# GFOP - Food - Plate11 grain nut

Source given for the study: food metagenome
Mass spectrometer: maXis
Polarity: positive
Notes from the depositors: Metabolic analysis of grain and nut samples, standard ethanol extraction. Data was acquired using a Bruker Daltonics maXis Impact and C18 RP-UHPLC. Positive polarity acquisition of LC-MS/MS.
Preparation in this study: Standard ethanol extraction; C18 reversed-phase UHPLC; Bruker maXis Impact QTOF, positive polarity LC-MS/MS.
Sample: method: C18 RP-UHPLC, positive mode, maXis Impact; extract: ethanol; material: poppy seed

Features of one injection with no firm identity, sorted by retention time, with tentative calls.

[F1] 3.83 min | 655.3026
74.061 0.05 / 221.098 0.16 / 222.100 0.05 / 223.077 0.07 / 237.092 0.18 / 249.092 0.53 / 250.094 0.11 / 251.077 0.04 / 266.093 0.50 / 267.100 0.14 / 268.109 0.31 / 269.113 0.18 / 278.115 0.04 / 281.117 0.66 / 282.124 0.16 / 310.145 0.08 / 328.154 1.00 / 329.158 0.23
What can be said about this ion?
Ion formula probably C38H43N2O8+.

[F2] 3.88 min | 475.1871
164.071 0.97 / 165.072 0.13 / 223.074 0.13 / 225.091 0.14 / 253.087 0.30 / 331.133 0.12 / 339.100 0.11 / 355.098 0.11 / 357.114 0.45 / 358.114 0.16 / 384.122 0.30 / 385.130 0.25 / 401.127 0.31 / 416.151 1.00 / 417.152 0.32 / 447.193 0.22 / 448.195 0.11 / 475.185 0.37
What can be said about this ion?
Ion formula probably C27H27N2O6+.
Peak formulas, by exact mass: 164.071 C9H10NO2+; 225.091 C15H13O2+; 253.087 C16H13O3+; 331.133 C22H19O3+ loss of C5H8N2O3; 355.098 C23H15O4+ loss of C4H12N2O2; 357.114 C23H17O4+ loss of C4H10N2O2; 401.127 C24H19NO5+•; 416.151 C25H22NO5+ loss of C2H5NO; 447.193 C26H27N2O5+ loss of CO; 475.185 C27H27N2O6+ precursor

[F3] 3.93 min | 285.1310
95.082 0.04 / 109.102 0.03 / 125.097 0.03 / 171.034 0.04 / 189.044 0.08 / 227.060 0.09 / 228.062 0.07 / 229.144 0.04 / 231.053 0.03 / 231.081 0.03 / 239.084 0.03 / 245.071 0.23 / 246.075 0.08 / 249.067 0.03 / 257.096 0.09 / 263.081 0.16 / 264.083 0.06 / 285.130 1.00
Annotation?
Ion formula C12H22NaO6+; adduct and structure open. Another ion of the same compound would help confirm this.

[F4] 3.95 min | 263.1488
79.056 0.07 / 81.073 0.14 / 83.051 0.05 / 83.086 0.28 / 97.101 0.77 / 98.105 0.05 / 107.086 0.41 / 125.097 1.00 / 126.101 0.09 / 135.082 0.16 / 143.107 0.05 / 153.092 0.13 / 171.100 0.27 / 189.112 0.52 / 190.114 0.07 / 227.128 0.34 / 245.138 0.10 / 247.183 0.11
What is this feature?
Probably MG 9:1;O2, C12H22O6, as [M+H]+.
Peak formulas, by exact mass: 83.086 C6H11+ loss of C6H12O6; 97.101 C7H13+ loss of C5H10O6; 107.086 C8H11+ loss of C4H12O6; 125.097 C8H13O+ loss of C4H10O5; 135.082 C9H11O+ loss of C3H12O5; 143.107 C8H15O2+ loss of C4H8O4; 153.092 C9H13O2+ loss of C3H10O4; 189.112 C9H17O4+ loss of C3H6O2; 227.128 C12H19O4+ loss of 2 H2O

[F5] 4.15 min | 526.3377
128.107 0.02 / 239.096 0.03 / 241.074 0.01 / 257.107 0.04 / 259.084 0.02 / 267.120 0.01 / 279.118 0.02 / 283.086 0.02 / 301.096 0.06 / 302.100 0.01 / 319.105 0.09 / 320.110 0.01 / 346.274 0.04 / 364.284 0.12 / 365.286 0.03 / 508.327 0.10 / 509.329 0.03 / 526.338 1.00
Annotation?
Ion C28H48NO8+, likely [M+H]+ of C28H47NO8; structure open.
Peak formulas, by exact mass: 128.107 C7H14NO+; 239.096 C15H13NO2+•; 241.074 C14H11NO3+•; 259.084 C14H13NO4+•; 279.118 C22H15+; 346.274 C22H36NO2+ loss of C6H12O6; 364.284 C22H38NO3+ loss of C6H10O5; 508.327 C28H46NO7+ loss of H2O; 526.338 C28H48NO8+ precursor

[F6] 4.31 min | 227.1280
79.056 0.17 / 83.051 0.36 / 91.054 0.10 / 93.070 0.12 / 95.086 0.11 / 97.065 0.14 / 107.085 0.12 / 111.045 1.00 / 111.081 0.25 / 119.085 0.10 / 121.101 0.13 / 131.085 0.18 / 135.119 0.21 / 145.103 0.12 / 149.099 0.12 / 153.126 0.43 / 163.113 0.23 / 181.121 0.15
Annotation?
Ion formula probably C12H19O4+. The call may need more than this one scan.
Peak formulas, by exact mass: 91.054 C7H7+ loss of C5H12O4; 93.070 C7H9+ loss of C5H10O4; 95.086 C7H11+ loss of C5H8O4; 97.065 C6H9O+ loss of C6H10O3; 107.085 C8H11+ loss of C4H8O4; 111.045 C6H7O2+ loss of C6H12O2; 111.081 C7H11O+ loss of C5H8O3; 121.101 C9H13+ loss of C3H6O4; 131.085 C10H11+ loss of C2H8O4; 163.113 C11H15O+ loss of CH2O2 + H2O

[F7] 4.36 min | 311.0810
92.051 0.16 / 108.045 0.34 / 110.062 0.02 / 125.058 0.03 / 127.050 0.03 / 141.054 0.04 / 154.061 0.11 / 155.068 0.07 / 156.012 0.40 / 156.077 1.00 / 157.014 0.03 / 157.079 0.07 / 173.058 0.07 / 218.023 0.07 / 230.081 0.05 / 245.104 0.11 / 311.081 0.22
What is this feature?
Likely Sulfadimethoxine, COc1cc(NS(=O)(=O)c2ccc(N)cc2)nc(OC)n1 (C12H14N4O4S, [M+H]+). Likely class: Benzene and substituted derivatives.
Peak formulas, by exact mass: 92.051 C6H6N+; 108.045 C6H6NO+; 154.061 C6H8N3O2+ loss of C6H7NO2S; 156.012 C6H6NO2S+ loss of C6H9N3O2; 156.077 C6H10N3O2+ loss of C6H5NO2S; 218.023 C6H8N3O4S+ loss of C6H7N; 245.104 C12H13N4O2+ loss of H2O2S; 311.081 C12H15N4O4S+ precursor
Ranked candidates for C12H14N4O4S [M+H]+: Sulfadimethoxine, COc1cc(NS(=O)(=O)c2ccc(N)cc2)nc(OC)n1, p=0.79; sulphamoprine, COc1cc(OC)nc(NS(=O)(=O)c2ccc(N)cc2)n1, p=0.09; Sulfadoxine, COc1ncnc(NS(=O)(=O)c2ccc(N)cc2)c1OC, p=0.05; other, p=0.07

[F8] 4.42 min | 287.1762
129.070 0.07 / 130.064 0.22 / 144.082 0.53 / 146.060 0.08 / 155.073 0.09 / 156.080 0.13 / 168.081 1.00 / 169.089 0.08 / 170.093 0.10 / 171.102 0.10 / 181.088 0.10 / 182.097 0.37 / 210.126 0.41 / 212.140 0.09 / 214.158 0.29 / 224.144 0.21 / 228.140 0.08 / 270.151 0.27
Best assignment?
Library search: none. No confident formula. Neutral losses: NH3 to 270.151. Low-mass fragments fit 129.070 C10H9+.

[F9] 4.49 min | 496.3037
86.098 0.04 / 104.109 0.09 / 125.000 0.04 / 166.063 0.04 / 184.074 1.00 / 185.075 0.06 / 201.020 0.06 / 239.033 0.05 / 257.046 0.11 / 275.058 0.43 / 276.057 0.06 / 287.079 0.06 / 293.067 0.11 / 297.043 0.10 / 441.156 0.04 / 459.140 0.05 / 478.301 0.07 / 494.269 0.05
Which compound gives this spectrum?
A weak lead: PC 15:0, C23H46NO8P, [M+H]+.
Peak formulas, by exact mass: 125.000 C2H6O4P+; 166.063 C5H13NO3P+; 184.074 C5H15NO4P+; 239.033 C7H12O7P+

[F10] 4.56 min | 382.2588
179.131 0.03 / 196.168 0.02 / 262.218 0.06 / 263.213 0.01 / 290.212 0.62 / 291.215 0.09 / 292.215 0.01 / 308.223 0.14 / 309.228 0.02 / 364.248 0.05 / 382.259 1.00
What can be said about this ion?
Ion C21H36NO5+, likely [M+H]+ of C21H35NO5; structure open.
Peak formulas, by exact mass: 290.212 C18H28NO2+ loss of C3H8O3; 308.223 C18H30NO3+ loss of C3H6O2; 364.248 C21H34NO4+ loss of H2O; 382.259 C21H36NO5+ precursor

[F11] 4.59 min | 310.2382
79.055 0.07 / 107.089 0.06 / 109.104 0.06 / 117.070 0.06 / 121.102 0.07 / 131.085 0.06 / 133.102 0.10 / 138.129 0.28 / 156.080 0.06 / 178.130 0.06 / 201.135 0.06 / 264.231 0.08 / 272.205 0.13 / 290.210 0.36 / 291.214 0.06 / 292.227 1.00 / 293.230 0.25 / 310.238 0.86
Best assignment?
Ion formula C18H32NO3+; adduct and structure open. This scan alone may not settle the call.

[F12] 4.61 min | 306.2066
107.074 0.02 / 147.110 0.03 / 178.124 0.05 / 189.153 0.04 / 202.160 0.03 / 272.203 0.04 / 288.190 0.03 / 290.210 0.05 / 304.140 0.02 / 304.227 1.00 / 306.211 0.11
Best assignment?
Ion formula probably C18H28NO3+. Some main peaks are unassigned, so the spectrum may be mixed.

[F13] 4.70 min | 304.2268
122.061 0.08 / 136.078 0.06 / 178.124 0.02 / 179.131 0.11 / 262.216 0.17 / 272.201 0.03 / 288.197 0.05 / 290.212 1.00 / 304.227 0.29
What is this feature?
Ion formula probably C19H30NO2+.
Peak formulas, by exact mass: 122.061 C7H8NO+ loss of C12H22O; 179.131 C11H17NO+•; 288.197 C18H26NO2+ loss of CH4; 290.212 C18H28NO2+ loss of CH2; 304.227 C19H30NO2+ precursor

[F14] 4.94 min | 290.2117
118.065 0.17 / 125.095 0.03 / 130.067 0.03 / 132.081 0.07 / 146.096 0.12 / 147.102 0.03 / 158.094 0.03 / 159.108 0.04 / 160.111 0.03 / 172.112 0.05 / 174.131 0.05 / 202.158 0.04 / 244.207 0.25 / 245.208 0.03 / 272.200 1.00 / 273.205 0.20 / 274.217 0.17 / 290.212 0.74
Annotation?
Ion formula probably C18H28NO2+. Another ion of the same compound would help confirm this.

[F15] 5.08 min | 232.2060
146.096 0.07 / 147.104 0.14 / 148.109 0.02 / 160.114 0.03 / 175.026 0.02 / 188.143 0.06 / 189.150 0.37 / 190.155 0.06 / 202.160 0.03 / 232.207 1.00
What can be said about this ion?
Ion formula probably C16H26N+. The call may need more than this one scan.

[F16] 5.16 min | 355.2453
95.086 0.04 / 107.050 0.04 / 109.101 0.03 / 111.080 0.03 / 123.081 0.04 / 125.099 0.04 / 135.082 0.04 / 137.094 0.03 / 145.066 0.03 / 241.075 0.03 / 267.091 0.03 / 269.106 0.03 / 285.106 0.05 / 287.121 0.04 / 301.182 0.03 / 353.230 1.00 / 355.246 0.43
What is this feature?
Ion formula C18H36NaO5+; adduct and structure open. Another ion of the same compound would help confirm this.

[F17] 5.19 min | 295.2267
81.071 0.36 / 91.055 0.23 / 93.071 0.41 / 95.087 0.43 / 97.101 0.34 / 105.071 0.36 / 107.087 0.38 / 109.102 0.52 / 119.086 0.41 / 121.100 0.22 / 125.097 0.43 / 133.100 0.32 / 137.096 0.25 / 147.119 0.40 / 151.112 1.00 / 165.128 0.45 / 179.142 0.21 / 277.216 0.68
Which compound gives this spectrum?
Ion C18H31O3+, likely [M+H]+ of C18H30O3; structure open.
Peak formulas, by exact mass: 81.071 C6H9+; 91.055 C7H7+; 93.071 C7H9+; 97.101 C7H13+ loss of C11H18O3; 105.071 C8H9+ loss of C10H22O3; 107.087 C8H11+ loss of C10H20O3; 109.102 C8H13+ loss of C10H18O3; 119.086 C9H11+ loss of C9H20O3; 125.097 C8H13O+ loss of C10H18O2; 137.096 C9H13O+ loss of C9H18O2; 151.112 C10H15O+ loss of C8H16O2; 165.128 C11H17O+ loss of C7H14O2; 277.216 C18H29O2+ loss of H2O
Ranked candidates for C18H30O3 [M+H]+: OPC-8, CCC=CCC1C(=O)CCC1CCCCCCCC(=O)O, p=0.09; other, p=0.91

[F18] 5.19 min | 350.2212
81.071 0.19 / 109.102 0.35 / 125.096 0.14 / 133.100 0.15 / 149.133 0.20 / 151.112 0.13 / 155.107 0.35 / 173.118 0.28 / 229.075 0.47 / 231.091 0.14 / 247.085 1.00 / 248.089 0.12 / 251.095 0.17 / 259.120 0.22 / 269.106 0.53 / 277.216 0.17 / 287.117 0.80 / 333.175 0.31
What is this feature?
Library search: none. No confident formula. Low-mass fragments fit 173.118 C9H17O3+, 155.107 C9H15O2+, 149.133 C11H17+, 125.096 C8H13O+.

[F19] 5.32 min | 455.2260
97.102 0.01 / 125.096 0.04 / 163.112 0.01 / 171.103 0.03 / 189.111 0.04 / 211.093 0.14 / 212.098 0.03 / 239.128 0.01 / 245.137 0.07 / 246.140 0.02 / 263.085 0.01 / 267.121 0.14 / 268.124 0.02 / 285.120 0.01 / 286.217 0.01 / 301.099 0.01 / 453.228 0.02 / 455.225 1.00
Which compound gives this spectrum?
Ion formula probably C21H36NaO9+.

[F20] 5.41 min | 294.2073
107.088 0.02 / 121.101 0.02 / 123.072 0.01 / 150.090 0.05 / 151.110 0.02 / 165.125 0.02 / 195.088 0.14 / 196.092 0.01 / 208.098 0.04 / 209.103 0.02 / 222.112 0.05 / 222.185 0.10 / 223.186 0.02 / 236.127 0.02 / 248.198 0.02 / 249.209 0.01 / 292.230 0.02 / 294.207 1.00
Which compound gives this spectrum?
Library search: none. No confident formula. Low-mass fragments fit 121.101 C9H13+.

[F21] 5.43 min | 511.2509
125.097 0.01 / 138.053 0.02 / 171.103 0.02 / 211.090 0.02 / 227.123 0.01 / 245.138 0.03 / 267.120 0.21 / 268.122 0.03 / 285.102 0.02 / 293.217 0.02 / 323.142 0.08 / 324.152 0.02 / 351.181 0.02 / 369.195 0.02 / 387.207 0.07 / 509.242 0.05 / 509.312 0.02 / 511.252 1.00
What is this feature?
Ion formula probably C22H35N6O8+. The call may need more than this one scan.

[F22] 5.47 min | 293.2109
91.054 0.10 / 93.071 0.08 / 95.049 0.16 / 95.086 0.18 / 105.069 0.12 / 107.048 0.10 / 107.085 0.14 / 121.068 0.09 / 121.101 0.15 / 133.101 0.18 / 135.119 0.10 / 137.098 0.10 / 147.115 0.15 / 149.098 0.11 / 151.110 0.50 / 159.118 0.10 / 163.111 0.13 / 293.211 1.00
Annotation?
Ion formula C18H29O3+; adduct and structure open.

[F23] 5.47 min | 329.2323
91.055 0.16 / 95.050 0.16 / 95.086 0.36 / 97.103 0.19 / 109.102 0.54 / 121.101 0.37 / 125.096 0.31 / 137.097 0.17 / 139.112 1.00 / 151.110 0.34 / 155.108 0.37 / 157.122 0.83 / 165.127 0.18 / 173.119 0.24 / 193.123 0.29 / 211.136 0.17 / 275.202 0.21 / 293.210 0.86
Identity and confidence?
Ion C18H33O5+, likely [M+H]+ of C18H32O5; structure open.
Peak formulas, by exact mass: 91.055 C7H7+; 95.050 C6H7O+; 95.086 C7H11+; 109.102 C8H13+; 121.101 C9H13+; 125.096 C8H13O+; 137.097 C9H13O+ loss of C9H20O4; 139.112 C9H15O+ loss of C9H18O4; 155.108 C9H15O2+ loss of C9H18O3; 157.122 C9H17O2+ loss of C9H16O3

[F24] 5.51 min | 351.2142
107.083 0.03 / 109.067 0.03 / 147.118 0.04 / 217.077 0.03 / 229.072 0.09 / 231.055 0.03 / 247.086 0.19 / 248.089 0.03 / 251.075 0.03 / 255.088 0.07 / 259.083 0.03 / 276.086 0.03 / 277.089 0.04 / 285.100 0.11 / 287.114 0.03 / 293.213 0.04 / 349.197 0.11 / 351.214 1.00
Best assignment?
Ion formula C18H32NaO5+; adduct and structure open. Another ion of the same compound would help confirm this.

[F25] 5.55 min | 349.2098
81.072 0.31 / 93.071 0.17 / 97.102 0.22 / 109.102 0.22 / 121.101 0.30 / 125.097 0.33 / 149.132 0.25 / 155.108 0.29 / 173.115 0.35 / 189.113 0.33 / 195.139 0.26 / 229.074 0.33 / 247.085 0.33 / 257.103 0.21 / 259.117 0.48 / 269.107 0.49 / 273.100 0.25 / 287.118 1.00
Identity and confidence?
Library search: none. No confident formula. Low-mass fragments fit 155.108 C9H15O2+, 149.132 C11H17+.
